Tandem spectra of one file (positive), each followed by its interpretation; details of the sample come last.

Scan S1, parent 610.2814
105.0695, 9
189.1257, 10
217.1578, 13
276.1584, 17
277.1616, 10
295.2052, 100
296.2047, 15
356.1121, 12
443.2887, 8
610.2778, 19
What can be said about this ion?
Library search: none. Ranked ion formulas (unconfirmed): C34H44NO7S+, score 0.09. Low-mass fragments fit 105.0695 C8H9+. It comes off at 8.6 min.

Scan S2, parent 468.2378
167.9902, 14
168.9920, 7
177.1256, 8
189.1277, 33 = C13H17O+
191.1428, 26 = C13H19O+
231.1736, 8 = C16H23O+
245.1885, 40 = C17H25O+
356.1132, 100 = C19H18NO6+
357.1204, 44
468.2427, 18 = C27H34NO6+ (precursor)
Identity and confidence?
Tentative composition C27H34NO6+. A better scan would help confirm this. It comes off at 9.0 min.

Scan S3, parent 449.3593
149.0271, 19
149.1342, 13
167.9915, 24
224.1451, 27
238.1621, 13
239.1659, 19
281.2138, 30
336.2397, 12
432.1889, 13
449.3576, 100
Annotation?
Tentative composition C26H50NaO4+. Another ion of the same compound would help confirm this. Some main peaks are unassigned, so the spectrum may be mixed. It comes off at 9.2 min.

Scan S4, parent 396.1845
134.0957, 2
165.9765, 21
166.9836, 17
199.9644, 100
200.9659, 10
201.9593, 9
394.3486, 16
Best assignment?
Tentative composition C21H34NS3+. A better scan would help confirm this. Some main peaks are unassigned, so the spectrum may be mixed. It comes off at 9.1 min.

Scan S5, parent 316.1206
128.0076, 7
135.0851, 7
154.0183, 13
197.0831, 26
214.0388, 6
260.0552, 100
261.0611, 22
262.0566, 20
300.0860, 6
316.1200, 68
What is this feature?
Composition C17H19ClN3O+; not identified further. A better scan would help confirm this. Some main peaks are unassigned, so the spectrum may be mixed. It comes off at 8.2 min.

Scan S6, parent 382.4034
130.1577, 11 = C8H20N+
167.9937, 3
169.9859, 3
270.2831, 6
298.3156, 3
312.3275, 3 = C20H42NO+ loss of C5H10
326.3397, 25 = C21H44NO+ loss of C4H8
380.3389, 3
380.3907, 9
382.4026, 100 = C25H52NO+ (precursor)
Annotation?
Tentative composition C25H52NO+. Class: Fatty Acyls. It comes off at 9.5 min.

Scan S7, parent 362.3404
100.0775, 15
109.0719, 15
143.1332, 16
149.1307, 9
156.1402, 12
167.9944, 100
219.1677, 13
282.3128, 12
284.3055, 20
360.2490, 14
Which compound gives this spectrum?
Tentative composition C24H44NO+. Some main peaks are unassigned, so the spectrum may be mixed. It comes off at 9.2 min.

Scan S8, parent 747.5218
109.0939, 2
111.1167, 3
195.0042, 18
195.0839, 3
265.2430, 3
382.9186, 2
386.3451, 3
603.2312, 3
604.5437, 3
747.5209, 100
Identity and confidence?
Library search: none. Formula: undetermined. Low-mass fragments fit 111.1167 C8H15+. It comes off at 8.2 min.

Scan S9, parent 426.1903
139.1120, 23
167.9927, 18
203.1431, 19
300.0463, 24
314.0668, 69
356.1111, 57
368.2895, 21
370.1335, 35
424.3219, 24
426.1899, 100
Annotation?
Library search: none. Formula: undetermined. It comes off at 9.2 min.

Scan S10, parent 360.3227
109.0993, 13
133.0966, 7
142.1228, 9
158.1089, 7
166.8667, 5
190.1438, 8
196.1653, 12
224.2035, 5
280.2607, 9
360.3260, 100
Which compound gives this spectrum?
Composition C22H43NNaO+; not identified further. Another ion of the same compound would help confirm this. It comes off at 8.3 min.

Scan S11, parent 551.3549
109.1038, 9
139.0748, 29 = C8H11O2+
167.0699, 32 = C9H11O3+
185.0797, 48
379.2052, 15
380.2137, 8
439.2292, 23 = C21H36NaO8+
491.3347, 29 = C27H48NaO6+ loss of C2H4O2
492.3327, 13
551.3545, 100 = C29H52NaO8+ (precursor)
What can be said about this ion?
C29H52NaO8+; most likely C29H52O8 as [M+Na]+. No structure assigned. It comes off at 8.2 min.

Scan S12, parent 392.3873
128.1435, 6 = C8H18N+
130.1589, 23 = C8H20N+
137.0417, 7
156.1358, 11
198.1844, 9 = C12H24NO+
212.1995, 10 = C13H26NO+
226.2123, 5
240.2296, 5
282.2758, 5
392.3873, 100 = C26H50NO+ (precursor)
Which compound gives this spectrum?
[M+H]+ of C26H49NO; a weak lead is N-octyloctadeca-9,12-dienamide, CCCCCC=CCC=CCCCCCCCC(=O)NCCCCCCCC or something close to it. A better scan would help confirm this. It comes off at 8.9 min.
Structure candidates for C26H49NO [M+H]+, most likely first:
N-octyloctadeca-9,12-dienamide, CCCCCC=CCC=CCCCCCCCC(=O)NCCCCCCCC 0.62
something else 0.38

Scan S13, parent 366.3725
199.9662, 3
284.2941, 100 = C18H38NO+ loss of C6H10
285.2969, 16
366.3698, 16 = C24H48NO+ (precursor)
Which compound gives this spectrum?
[M+H]+ of C24H47NO; a weak lead is N-cyclohexyloctadecanamide, CCCCCCCCCCCCCCCCCC(=O)NC1CCCCC1 or something close to it. It comes off at 9.0 min.
Structure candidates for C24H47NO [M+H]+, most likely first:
N-cyclohexyloctadecanamide, CCCCCCCCCCCCCCCCCC(=O)NC1CCCCC1 0.39
something else 0.61

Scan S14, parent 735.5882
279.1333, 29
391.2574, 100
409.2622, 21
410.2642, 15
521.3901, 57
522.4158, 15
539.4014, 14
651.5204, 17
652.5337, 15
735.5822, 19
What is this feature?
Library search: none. Ranked ion formulas (unconfirmed): C43H79N2O7+, score 0.12. It comes off at 9.8 min.

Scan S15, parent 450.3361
109.1010, 1 = C8H13+
167.9971, 2
169.9900, 1
191.1438, 2 = C13H19O+
218.1557, 1
368.2079, 1
368.2581, 17 = C24H34NO2+ loss of C6H10
369.2595, 6
448.3489, 1
450.3366, 100 = C30H44NO2+ (precursor)
What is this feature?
Tentative composition C30H44NO2+. It comes off at 8.5 min.

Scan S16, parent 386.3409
135.1152, 2
161.1327, 2 = C12H17+
177.1644, 3 = C13H21+
189.1601, 3
190.1678, 3
256.2645, 4 = C16H34NO+
259.2431, 3 = C19H31+
304.2635, 23 = C20H34NO+ loss of C6H10
305.2635, 3
386.3406, 100 = C26H44NO+ (precursor)
Best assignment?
Tentative composition C26H44NO+. It comes off at 8.4 min.
Structure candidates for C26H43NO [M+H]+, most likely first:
C=C1CCC2C(CC)(CCC3C(C)(C(=O)NC4CCCCC4)CCCC23C)C1 0.30
C=CC1(C)CCC2C(CCC3C(C)(C(=O)NC4CCCCC4)CCCC23C)C1 0.15
CC1CCC2C(CCC3C2CCC2(C)C(C(=O)NC4CCCCC4)CCC32)C1 0.07
C=C1CC23CCC4C(C)(C(=O)NCCCCCC)CCCC4(C)C2CCC1C3 0.04
something else 0.44

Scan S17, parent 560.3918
208.1336, 11 = C12H18NO2+
236.1277, 20 = C13H18NO3+
254.1382, 21
305.1733, 9
388.2455, 21 = C21H35NNaO4+
448.2650, 14 = C23H39NNaO6+
449.2699, 7
500.3669, 29 = C29H51NNaO4+ loss of C2H4O2
501.3727, 10
560.3912, 100 = C31H55NNaO6+ (precursor)
Best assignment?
C31H55NNaO6+; most likely C31H55NO6 as [M+Na]+. No structure assigned. It comes off at 8.4 min.

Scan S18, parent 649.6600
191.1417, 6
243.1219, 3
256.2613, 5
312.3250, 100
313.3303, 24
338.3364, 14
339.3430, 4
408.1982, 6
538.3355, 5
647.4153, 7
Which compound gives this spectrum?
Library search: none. Ranked ion formulas (unconfirmed): C42H85N2O2+, score 0.15. It comes off at 8.5 min.

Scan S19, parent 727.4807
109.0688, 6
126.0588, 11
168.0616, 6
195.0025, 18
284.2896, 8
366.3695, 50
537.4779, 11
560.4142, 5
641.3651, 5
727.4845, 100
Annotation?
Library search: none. Formula: undetermined. It comes off at 9.0 min.

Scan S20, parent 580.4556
150.0907, 29 = C9H12NO+
163.1104, 17 = C11H15O+
190.1210, 37 = C12H16NO+
191.1301, 12
192.1367, 32 = C12H18NO+
218.1154, 14
236.1319, 29
262.1134, 13
264.1219, 100 = C14H18NO4+
265.1268, 24
Annotation?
Tentative composition C34H62NO6+. Another ion of the same compound would help confirm this. It comes off at 8.9 min.

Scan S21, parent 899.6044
219.1741, 100 = C15H23O+
220.1767, 17
681.4382, 4
899.6039, 77 = C56H83O9+ (precursor)
What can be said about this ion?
Tentative composition C56H83O9+. It comes off at 8.8 min.
Structure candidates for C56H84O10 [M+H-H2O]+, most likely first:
CC(C)(C)c1cc(CCC(=O)OCC(CO)(COC(=O)CCc2cc(C(C)(C)C)c(O)c(C(C)(C)C)c2)COC(=O)CCc2cc(C(C)(C)C)c(O)c(C(C)(C)C)c2)cc(C(C)(C)C)c1O 0.32
something else 0.68

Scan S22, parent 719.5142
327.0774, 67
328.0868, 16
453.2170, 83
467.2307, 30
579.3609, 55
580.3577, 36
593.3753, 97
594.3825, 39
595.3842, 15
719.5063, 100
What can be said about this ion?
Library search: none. Ranked ion formulas (unconfirmed): C39H77O7P2+, score 0.14. It comes off at 9.7 min.

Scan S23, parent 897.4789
163.1120, 13 = C11H15O+
415.1829, 8 = C16H31O12+
563.2244, 100 = C32H35O9+
564.2285, 21
565.2248, 8
619.2882, 34 = C36H43O9+
620.2904, 15
675.3506, 24 = C40H51O9+
711.2702, 7
729.2853, 9 = C41H45O12+
What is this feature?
Tentative composition C53H69O12+. It comes off at 9.8 min.
Structure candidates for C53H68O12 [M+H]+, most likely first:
CC(C)(C)c1cc(CCC(=O)OCC(COC(=O)CCc2ccc(O)cc2)(COC(=O)CCc2ccc(O)cc2)COC(=O)CCc2cc(C(C)(C)C)c(O)c(C(C)(C)C)c2)ccc1O (in silico) 0.14
something else 0.86

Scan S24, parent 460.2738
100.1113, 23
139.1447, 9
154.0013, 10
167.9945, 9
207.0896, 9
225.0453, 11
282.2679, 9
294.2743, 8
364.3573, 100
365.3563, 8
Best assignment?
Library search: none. Formula: undetermined. Low-mass fragments fit 100.1113 C6H14N+. It comes off at 8.6 min.

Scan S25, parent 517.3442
126.0781, 9
161.1300, 10
224.1323, 9
251.0474, 31
263.2784, 9
265.0610, 100 = C13H14O4P+
350.2853, 22
391.2055, 37 = C22H32O4P+
515.3754, 13
517.3489, 25 = C31H50O4P+ (precursor)
What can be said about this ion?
C31H50O4P+; most likely C31H49O4P as [M+H]+. No structure assigned. A better scan would help confirm this. It comes off at 9.1 min.
Structure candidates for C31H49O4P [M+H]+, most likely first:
CC(C)OP(=O)(Oc1ccc(C(C)(C)C)cc1C(C)(C)C)Oc1ccc(C(C)(C)C)cc1C(C)(C)C (in silico) 0.10
CCCOP(=O)(Oc1ccc(C(C)(C)C)cc1C(C)(C)C)Oc1ccc(C(C)(C)C)cc1C(C)(C)C (in silico) 0.05
something else 0.85

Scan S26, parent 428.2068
149.0961, 47 = C10H13O+
167.9912, 19
191.1411, 84
192.1480, 15
260.0189, 43 = C13H10NOS2+
314.1884, 36 = C23H24N+
316.0821, 81 = C17H18NOS2+
372.1412, 80
373.1540, 26
428.2061, 100 = C25H34NOS2+ (precursor)
What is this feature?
C25H34NOS2+; most likely C25H33NOS2 as [M+H]+. No structure assigned. Class: Benzothiazoles. It comes off at 8.6 min.

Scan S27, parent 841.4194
107.0500, 23 = C7H7O+
149.0566, 24
163.1115, 44 = C11H15O+
219.1717, 17
457.1874, 20 = C25H29O8+
471.2251, 15 = C23H35O10+
563.2244, 100 = C32H35O9+
564.2310, 36
619.2945, 57 = C36H43O9+
620.3053, 16
What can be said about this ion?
[M+H]+ of C49H60O12; best candidate, uncertain: CC(C)(C)c1cc(CCC(=O)OCC(COC(=O)CCc2ccc(O)cc2)(COC(=O)CCc2ccc(O)cc2)COC(=O)CCc2ccc(O)cc2)cc(C(C)(C)C)c1O. It comes off at 9.8 min.
Structure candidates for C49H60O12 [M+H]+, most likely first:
CC(C)(C)c1cc(CCC(=O)OCC(COC(=O)CCc2ccc(O)cc2)(COC(=O)CCc2ccc(O)cc2)COC(=O)CCc2ccc(O)cc2)cc(C(C)(C)C)c1O 0.59
something else 0.41

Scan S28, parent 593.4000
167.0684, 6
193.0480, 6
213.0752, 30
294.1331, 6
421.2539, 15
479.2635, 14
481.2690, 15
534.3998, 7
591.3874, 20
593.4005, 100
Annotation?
Composition C32H58NaO8+; not identified further. A better scan would help confirm this. It comes off at 8.7 min.

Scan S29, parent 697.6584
256.2641, 4
338.3399, 14 = C22H44NO+
339.3406, 3
360.3225, 100 = C22H43NNaO+
361.3274, 27
362.3344, 6
523.4630, 3
Which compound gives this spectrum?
Likely N-cyclohexylhexadecanamide, CCCCCCCCCCCCCCCC(=O)NC1CCCCC1 or a close isomer (C22H43NO, [2M+Na]+). Class: Fatty Acyls. Another ion of the same compound would help confirm this. It comes off at 8.3 min.

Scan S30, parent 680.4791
439.1977, 20
495.2653, 98 = C30H40O4P+
496.2690, 35
551.3279, 100 = C34H48O4P+
552.3318, 37
553.3344, 6
607.3913, 54 = C38H56O4P+ loss of C4H11N
608.3991, 21
663.4468, 27
664.4535, 12 = C41H63NO4P+ loss of CH4
What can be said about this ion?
[M+NH4]+ of C42H63O4P, probably Tris(2,4-di-tert-butylphenyl)phosphate, CC(C)(C)c1ccc(OP(=O)(Oc2ccc(C(C)(C)C)cc2C(C)(C)C)Oc2ccc(C(C)(C)C)cc2C(C)(C)C)c(C(C)(C)C)c1. Class: Organic phosphoric acids and derivatives. It comes off at 10.4 min.
Structure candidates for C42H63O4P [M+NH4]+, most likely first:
Tris(2,4-di-tert-butylphenyl)phosphate, CC(C)(C)c1ccc(OP(=O)(Oc2ccc(C(C)(C)C)cc2C(C)(C)C)Oc2ccc(C(C)(C)C)cc2C(C)(C)C)c(C(C)(C)C)c1 0.79
something else 0.21

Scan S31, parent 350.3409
125.0933, 6
157.0980, 6
166.9853, 12
199.9632, 11
266.2488, 5 = C17H32NO+ loss of C6H12
268.2193, 5
268.2641, 100 = C17H34NO+ loss of C6H10
269.2687, 15
270.2701, 5
350.3424, 35 = C23H44NO+ (precursor)
What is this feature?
Tentative composition C23H44NO+. It comes off at 8.4 min.

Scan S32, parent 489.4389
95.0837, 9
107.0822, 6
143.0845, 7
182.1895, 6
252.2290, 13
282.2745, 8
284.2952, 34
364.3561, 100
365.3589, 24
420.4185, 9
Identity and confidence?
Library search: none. Ranked ion formulas (unconfirmed): C31H57N2O2+, score 0.21. It comes off at 9.2 min.

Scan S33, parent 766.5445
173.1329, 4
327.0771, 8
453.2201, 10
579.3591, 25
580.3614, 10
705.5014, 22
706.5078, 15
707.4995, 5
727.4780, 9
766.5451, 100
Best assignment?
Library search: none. Formula: undetermined. Low-mass fragments fit 173.1329 C13H17+. It comes off at 9.2 min.

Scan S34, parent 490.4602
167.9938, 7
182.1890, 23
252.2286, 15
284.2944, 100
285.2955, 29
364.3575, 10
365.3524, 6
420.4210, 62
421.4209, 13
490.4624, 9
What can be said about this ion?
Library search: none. Ranked ion formulas (unconfirmed): C32H60NO2+, score 0.61. Under C32H60NO2+: fragment formulas: 420.4210 C28H54NO+, 364.3575 C24H46NO+, 284.2944 C18H38NO+, 182.1890 C12H24N+. It comes off at 9.3 min.

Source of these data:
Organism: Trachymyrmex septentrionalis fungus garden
Instrument: maXis
Study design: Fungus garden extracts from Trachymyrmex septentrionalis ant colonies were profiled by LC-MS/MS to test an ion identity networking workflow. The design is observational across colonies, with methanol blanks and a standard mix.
Preparation in this study: Fungus gardens extracted with dichloromethane:methanol 2:1; UltiMate 3000 UPLC, Kinetex C18 1.7 um 50x2.1 mm column, maXis Q-TOF, ESI positive.
Method: reverse phase C18, ESI positive, maXis Q-TOF
Latitude and longitude as deposited: 34.58 N, 78.45 W
Material: fungus garden
Extract: dichloromethane-methanol 2:1
Data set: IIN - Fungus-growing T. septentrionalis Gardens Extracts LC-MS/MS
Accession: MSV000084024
